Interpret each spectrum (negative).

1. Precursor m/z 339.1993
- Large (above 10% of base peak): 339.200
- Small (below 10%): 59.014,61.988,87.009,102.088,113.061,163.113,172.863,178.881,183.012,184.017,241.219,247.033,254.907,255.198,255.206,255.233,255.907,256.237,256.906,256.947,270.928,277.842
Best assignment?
Best ion formula, uncertain: C19H31O3S-. Retention 8.4 min. Energy setting: 30.

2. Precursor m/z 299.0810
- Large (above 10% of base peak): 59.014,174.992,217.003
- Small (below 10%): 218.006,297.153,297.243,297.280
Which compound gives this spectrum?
Tentative formulas, best first: C10H19O8S- (67% of fragment height). Assuming C10H19O8S-: peaks explained: 217.003 C4H9O8S-, 174.992 C2H7O7S-, 59.014 C2H3O2-. The spectrum may be mixed. Retention 8.5 min. Energy setting: 30.

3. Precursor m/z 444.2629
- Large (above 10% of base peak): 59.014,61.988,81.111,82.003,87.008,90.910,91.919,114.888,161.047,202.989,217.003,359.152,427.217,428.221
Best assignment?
Small ions: 87.008 C3H3O3-, 59.014 C2H3O2-. Retention 8.5 min. Energy setting: 30.

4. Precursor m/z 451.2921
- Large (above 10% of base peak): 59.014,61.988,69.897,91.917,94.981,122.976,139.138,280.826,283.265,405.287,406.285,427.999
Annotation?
Mass differences fit CH2O2 to 405.287. Small ions: 59.014 C2H3O2-. Retention 8.5 min. Energy setting: 30.

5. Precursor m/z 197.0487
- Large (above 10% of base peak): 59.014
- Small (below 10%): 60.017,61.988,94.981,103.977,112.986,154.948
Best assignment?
Small ions: 59.014 C2H3O2-. Tentative formulas, best first: C6H13O5S- (49% of fragment height). If right, neutral C6H14O5S, [M-H]-. Retention 8.5 min. Energy setting: 30.

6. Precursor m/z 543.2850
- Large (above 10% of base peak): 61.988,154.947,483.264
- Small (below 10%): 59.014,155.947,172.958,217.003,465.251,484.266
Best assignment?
Mass differences fit C2H4O2 to 483.264. Small ions: 59.014 C2H3O2-. Retention 8.5 min. Energy setting: 30.

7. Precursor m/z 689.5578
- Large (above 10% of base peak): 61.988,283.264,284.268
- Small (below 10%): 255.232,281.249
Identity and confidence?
Tentative formulas, best first: C40H73N4O5- (63% of fragment height). Retention 8.5 min. Energy setting: 30.

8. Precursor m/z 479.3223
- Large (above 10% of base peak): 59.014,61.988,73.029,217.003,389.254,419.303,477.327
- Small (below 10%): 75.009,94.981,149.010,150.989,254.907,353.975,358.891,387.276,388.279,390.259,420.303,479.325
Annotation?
Small ions: 73.029 C3H5O2-, 59.014 C2H3O2-. Retention 8.5 min. Energy setting: 30.

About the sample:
Organism or sample type: Homo sapiens
Instrument: Thermo Q Exactive Orbitrap
Preparation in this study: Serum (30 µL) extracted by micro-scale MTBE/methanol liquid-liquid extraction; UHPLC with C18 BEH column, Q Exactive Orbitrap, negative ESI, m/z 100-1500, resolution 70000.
Sample: clinical group: healthy control; material: blood serum; sample source: Blood serum; chromatography: Reversed phase; ACQUITY UPLC BEH C18 (50 x 2.1 mm, 1.7 µm); treatment: C
Data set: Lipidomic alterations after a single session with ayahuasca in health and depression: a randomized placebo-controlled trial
